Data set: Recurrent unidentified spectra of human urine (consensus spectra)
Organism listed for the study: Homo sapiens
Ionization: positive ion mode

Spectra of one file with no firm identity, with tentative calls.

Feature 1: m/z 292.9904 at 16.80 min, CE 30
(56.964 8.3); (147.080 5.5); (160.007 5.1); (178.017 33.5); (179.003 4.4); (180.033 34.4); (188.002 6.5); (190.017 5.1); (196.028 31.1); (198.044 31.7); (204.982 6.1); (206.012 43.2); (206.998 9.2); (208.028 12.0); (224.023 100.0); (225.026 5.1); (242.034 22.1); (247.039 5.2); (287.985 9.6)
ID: Reads as calcium adduct ion (CaC10H9N2O4S+). Estimated probability 0.65.

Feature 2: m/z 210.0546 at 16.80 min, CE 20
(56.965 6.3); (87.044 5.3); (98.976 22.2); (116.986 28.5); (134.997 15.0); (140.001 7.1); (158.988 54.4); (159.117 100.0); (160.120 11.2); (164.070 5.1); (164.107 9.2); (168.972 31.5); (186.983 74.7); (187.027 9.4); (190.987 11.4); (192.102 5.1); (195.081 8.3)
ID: Low-mass fragments fit 87.044 C4H7O2+. Formula: undetermined. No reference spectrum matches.

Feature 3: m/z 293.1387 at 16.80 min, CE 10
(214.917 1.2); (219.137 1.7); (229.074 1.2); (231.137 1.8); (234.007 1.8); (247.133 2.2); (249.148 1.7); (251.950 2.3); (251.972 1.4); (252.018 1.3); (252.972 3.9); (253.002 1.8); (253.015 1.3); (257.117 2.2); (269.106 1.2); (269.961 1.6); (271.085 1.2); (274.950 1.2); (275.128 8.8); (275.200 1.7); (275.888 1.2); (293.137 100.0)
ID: Ion C16H21O5+, likely [M+H]+ of C16H20O5; structure open.

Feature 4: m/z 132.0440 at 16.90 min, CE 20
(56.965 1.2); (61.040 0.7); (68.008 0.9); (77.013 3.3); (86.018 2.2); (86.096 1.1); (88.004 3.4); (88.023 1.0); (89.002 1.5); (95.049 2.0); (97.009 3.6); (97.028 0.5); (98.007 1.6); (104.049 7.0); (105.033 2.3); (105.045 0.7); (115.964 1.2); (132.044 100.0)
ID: Losses from the precursor: HCN to 105.033, CO to 104.049. Low-mass fragments fit 105.033 C7H5O+, 104.049 C7H6N+. Often a marker: 105.033 (benzoyl); isomers are possible. Formula: undetermined. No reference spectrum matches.

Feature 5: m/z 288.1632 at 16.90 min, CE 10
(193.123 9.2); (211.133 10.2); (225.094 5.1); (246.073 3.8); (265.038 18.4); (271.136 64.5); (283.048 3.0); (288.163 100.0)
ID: Tentative composition C14H26NO3S+. Estimated probability 0.80.
Fragment ions: 193.123 C12H17O2+ loss of C2H9NOS | 211.133 C12H19O3+ loss of C2H7NS | 225.094 C12H17O2S+ loss of C2H9NO | 271.136 C14H23O3S+ loss of NH3 | 288.163 C14H26NO3S+ precursor

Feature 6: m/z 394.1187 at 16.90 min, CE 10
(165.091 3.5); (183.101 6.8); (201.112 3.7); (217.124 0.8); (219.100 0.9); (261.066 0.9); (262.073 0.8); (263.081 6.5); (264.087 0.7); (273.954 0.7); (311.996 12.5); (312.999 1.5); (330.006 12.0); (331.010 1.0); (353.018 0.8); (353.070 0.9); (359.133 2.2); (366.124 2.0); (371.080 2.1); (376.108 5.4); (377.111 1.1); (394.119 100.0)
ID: Losses from the precursor: H2O to 376.108, CO to 366.124. Formula: undetermined. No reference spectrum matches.

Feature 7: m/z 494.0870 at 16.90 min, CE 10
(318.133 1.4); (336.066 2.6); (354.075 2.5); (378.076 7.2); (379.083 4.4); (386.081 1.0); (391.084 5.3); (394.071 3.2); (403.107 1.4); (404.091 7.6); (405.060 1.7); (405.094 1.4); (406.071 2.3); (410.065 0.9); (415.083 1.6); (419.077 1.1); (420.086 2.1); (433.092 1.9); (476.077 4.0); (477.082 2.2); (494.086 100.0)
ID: Losses from the precursor: H2O to 476.077, C2H2O3 to 420.086. Formula: undetermined. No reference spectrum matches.

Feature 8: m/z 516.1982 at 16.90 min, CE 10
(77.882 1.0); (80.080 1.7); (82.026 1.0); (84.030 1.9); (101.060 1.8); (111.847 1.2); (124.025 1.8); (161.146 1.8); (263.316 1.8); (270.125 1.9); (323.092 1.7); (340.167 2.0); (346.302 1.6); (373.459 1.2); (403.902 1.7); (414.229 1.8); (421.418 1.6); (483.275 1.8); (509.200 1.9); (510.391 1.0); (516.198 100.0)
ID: Tentative composition C25H30N3O9+. This scan alone may not settle the call.

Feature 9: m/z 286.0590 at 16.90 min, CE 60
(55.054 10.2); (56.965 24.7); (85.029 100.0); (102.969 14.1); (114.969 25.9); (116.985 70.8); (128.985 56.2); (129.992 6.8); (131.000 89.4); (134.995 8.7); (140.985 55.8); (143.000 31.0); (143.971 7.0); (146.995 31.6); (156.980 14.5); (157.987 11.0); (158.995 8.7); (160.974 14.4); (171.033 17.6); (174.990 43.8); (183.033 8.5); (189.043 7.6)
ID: Low-mass fragments fit 85.029 C4H5O2+, 55.054 C4H7+. Formula: undetermined. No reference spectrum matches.

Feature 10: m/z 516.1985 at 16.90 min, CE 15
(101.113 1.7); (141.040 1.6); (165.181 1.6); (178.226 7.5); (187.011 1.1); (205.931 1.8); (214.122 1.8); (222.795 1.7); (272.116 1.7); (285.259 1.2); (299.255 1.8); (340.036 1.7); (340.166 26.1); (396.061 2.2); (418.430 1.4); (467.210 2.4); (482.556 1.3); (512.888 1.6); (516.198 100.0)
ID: Tentative composition C25H30N3O9+. This scan alone may not settle the call. Estimated probability 0.71.
Fragment ions: 141.040 C3H9O6+ | 214.122 C14H16NO+ | 340.166 C19H22N3O3+ loss of C6H8O6 | 516.198 C25H30N3O9+ precursor

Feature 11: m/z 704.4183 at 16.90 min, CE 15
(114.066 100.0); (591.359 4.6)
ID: Low-mass fragments fit 114.066 C4H8N3O+. Tentative formulas, best first: C43H54N5O4+ (100% of fragment height). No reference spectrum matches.

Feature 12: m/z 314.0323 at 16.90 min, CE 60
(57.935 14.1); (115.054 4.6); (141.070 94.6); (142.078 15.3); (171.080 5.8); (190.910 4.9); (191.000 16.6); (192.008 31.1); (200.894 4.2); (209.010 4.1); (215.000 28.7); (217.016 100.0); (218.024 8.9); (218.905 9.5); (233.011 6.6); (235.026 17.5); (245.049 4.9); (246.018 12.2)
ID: Formula: undetermined. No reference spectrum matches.

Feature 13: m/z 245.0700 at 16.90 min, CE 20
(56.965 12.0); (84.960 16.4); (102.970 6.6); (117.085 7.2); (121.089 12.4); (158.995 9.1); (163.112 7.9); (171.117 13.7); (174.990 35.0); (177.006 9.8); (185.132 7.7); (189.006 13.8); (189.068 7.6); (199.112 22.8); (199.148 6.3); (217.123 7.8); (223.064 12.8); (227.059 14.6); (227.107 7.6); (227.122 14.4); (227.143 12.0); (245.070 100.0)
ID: Losses from the precursor: H2O to 227.059. Formula: undetermined. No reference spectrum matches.

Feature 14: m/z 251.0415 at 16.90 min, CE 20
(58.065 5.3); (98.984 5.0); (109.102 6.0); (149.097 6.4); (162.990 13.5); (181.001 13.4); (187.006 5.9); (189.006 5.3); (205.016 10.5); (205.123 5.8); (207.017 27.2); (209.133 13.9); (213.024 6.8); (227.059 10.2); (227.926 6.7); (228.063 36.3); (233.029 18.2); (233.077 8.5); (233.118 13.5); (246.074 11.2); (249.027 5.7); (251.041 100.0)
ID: Low-mass fragments fit 58.065 C3H8N+. Formula: undetermined. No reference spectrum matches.

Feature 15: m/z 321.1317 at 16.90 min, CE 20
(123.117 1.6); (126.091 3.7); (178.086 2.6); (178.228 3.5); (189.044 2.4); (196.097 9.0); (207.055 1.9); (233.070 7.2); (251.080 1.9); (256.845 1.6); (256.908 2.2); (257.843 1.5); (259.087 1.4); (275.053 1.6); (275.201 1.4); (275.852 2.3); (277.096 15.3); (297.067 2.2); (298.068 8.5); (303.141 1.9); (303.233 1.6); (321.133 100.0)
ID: Composition C12H26KO7+; not identified further. This ion alone may not settle the call.

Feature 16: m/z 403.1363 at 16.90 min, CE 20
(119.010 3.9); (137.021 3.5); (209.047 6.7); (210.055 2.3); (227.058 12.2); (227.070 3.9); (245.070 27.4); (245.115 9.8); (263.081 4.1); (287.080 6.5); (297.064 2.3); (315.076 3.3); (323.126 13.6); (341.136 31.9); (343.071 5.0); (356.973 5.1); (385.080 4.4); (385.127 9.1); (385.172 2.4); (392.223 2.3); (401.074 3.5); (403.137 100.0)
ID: Tentative composition C19H24NaO8+.

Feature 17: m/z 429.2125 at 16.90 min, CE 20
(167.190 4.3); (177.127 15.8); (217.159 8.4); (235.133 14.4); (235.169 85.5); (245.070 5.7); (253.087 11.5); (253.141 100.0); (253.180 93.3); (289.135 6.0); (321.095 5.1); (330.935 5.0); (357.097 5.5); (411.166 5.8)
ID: Tentative composition C21H33O9+. Estimated probability 0.75.
Fragment ions: 177.127 C12H17O+ | 217.159 C15H21O+ | 235.133 C14H19O3+ loss of C7H14O6 | 235.169 C15H23O2+ loss of C6H10O7 | 253.180 C15H25O3+ loss of C6H8O6

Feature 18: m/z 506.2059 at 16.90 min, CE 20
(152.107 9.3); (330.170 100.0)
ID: Low-mass fragments fit 152.107 C9H14NO+. Tentative formulas, best first: C22H36NO10S+ (57% of fragment height). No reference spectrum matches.

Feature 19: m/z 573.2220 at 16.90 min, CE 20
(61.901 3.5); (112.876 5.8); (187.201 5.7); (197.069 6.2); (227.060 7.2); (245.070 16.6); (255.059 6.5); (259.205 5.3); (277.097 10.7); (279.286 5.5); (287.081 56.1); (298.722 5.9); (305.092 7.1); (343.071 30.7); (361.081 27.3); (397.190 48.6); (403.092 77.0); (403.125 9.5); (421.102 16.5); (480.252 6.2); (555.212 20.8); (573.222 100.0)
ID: Losses from the precursor: H2O to 555.212, C6H8O6 to 397.190. Formula: undetermined. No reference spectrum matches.

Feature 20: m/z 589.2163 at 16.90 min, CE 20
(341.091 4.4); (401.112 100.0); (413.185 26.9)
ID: Losses from the precursor: C6H8O6 to 413.185. Tentative formulas, best first: C30H34N2NaO9+ (73% of fragment height). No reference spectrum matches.

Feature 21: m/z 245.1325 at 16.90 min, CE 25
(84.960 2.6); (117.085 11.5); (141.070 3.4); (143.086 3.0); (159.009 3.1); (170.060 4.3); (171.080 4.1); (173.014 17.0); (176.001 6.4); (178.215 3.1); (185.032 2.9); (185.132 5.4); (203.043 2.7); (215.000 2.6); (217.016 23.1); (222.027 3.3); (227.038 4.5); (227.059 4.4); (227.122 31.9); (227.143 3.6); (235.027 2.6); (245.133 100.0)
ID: Losses from the precursor: H2O to 227.122. Low-mass fragments fit 141.070 C11H9+. Formula: undetermined. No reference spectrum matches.

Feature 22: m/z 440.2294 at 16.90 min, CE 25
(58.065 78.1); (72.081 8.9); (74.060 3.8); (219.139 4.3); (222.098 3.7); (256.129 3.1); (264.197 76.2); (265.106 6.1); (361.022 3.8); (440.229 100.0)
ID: Ion C22H34NO8+, likely [M+H]+ of C22H33NO8; structure open. Estimated probability 0.76.
Ranked candidates for C22H33NO8 [M+H]+: CN(C)CC(c1ccc(OC2OC(C(=O)O)C(O)C(O)C2O)cc1)C1(O)CCCCC1, p=0.50 | none of these, p=0.50
Fragment ions: 58.065 C3H8N+ | 72.081 C4H10N+ | 74.060 C3H8NO+ | 219.139 C14H19O2+ | 222.098 C8H16NO6+ | 264.197 C16H26NO2+ loss of C6H8O6 | 440.229 C22H34NO8+ precursor
